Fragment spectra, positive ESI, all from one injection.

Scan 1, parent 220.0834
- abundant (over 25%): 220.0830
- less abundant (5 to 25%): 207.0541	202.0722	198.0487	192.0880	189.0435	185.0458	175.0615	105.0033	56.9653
Mass differences fit H2O to 202.0722, CO to 192.0880, H2O + NH3 to 185.0458, CH3NO to 175.0615. Assigned ions: 202.0722 C9H8N5O+, 192.0880 C8H10N5O+. Tentative composition C9H10N5O2+. tR 1.8 min.

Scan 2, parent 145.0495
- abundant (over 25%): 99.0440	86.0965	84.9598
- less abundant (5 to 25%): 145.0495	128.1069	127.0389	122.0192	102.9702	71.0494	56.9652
Mass differences fit H2O to 127.0389, CH2O2 to 99.0440, C2H2O3 to 71.0494. Low-mass fragments fit 127.0389 C6H7O3+, 99.0440 C5H7O2+, 71.0494 C4H7O+. tR 1.8 min.

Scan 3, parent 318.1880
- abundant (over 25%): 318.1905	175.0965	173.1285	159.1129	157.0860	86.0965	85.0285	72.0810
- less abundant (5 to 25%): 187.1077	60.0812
Assigned ions: 175.0965 C8H15O4+, 157.0860 C8H13O3+, 86.0965 C5H12N+, 85.0285 C4H5O2+. Ion C15H28NO6+, likely [M+H]+ of C15H27NO6; structure open. (p = 0.75). tR 1.8 min.

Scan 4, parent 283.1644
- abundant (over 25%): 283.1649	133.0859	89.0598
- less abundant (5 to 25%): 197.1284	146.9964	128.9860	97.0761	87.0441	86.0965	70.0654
Formula candidates: C14H23N2O4+ (66% of fragment height). If right, neutral C14H22N2O4, [M+H]+. If C14H23N2O4+: assigned ions: 197.1284 C10H17N2O2+, 97.0761 C5H9N2+, 87.0441 C4H7O2+, 86.0965 C5H12N+. tR 1.8 min.

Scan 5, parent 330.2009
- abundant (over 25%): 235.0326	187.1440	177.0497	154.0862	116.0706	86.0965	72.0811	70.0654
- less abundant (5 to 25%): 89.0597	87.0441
Low-mass fragments fit 154.0862 C8H12NO2+, 116.0706 C5H10NO2+, 86.0965 C5H12N+, 72.0811 C4H10N+, 70.0654 C4H8N+. Possible markers: 86.0965 (leucine or isoleucine immonium), 70.0654 (proline immonium). tR 1.8 min.

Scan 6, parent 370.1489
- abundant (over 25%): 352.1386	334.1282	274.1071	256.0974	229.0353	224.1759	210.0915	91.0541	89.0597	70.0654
Mass differences fit H2O to 352.1386, 2 H2O to 334.1282. Low-mass fragments fit 91.0541 C7H7+, 89.0597 C4H9O2+, 70.0654 C4H8N+. Possible markers: 91.0541 (benzyl or tropylium), 89.0597 (polyethylene glycol unit), 70.0654 (proline immonium). tR 1.8 min.

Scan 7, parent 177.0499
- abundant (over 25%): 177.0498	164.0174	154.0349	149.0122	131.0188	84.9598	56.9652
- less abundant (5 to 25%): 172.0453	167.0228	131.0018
Unknown. tR 1.8 min.

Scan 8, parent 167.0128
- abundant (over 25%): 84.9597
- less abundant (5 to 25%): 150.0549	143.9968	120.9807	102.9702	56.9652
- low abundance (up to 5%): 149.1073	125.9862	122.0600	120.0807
Reads as inorganic or metal-containing ion. (p = 0.80). tR 1.8 min.

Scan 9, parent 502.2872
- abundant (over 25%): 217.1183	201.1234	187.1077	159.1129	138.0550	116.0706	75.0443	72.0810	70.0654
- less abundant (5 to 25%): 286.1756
Fragments: 187.1077 C8H15N2O3+, 159.1129 C7H15N2O2+, 116.0706 C5H10NO2+, 72.0810 C4H10N+. [M+H]+ of C22H39N5O8; a weak lead is CC(C)C(NC(=O)C(N)CO)C(=O)NC(C(=O)NC(C(=O)N1CCCC1C(=O)O)C(C)O)C(C)C or something close to it. Likely class: Carboxylic acids and derivatives. (p = 0.51). tR 1.8 min.
Candidates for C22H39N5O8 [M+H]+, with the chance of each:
  CC(C)C(NC(=O)C(N)CO)C(=O)NC(C(=O)NC(C(=O)N1CCCC1C(=O)O)C(C)O)C(C)C: 0.16
  not listed: 0.84

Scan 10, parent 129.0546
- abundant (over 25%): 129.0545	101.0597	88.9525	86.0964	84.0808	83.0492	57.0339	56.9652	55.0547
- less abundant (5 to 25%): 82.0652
Mass differences fit CO to 101.0597, CH2O2 to 83.0492, C2H2O3 to 55.0547. Low-mass fragments fit 101.0597 C5H9O2+, 83.0492 C5H7O+, 57.0339 C3H5O+, 55.0547 C4H7+. tR 1.8 min.

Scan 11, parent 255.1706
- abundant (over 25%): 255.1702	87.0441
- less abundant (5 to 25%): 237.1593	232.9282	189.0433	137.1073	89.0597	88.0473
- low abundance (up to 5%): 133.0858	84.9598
Mass differences fit H2O to 237.1593. Tentative composition C13H23N2O3+. This scan alone may not settle the call. (p = 0.77). tR 1.8 min.

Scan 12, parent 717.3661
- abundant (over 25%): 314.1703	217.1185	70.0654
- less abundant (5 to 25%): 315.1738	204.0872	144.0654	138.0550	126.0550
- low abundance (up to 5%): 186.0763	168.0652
Low-mass fragments fit 144.0654 C6H10NO3+, 138.0550 C7H8NO2+, 126.0550 C6H8NO2+, 70.0654 C4H8N+. Possible markers: 70.0654 (proline immonium). tR 1.8 min.

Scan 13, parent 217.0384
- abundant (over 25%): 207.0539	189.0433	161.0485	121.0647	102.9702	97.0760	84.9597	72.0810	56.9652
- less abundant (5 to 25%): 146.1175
Reads as calcium adduct ion (CaC7H13O5+). (p = 0.66). tR 1.9 min.

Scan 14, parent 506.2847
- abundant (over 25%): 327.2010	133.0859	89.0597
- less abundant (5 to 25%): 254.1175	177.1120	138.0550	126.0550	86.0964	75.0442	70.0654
Low-mass fragments fit 138.0550 C7H8NO2+, 133.0859 C6H13O3+, 89.0597 C4H9O2+, 75.0442 C3H7O2+, 70.0654 C4H8N+. Possible markers: 133.0859 (polyethylene glycol unit), 89.0597 (polyethylene glycol unit). tR 1.9 min.

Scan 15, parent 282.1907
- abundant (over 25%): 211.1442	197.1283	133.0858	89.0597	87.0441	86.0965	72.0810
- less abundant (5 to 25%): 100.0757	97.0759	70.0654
Ion formula C12H28NO6+; adduct and structure open. (p = 0.94). tR 1.9 min.

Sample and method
Source: Homo sapiens
MS platform: Q Exactive
Study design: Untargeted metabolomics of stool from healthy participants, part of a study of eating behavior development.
Method: C18 RP-UHPLC, Q Exactive, positive mode
Clinical group: healthy
Material: stool
Extract: ethanol-water (9:1)
Dataset: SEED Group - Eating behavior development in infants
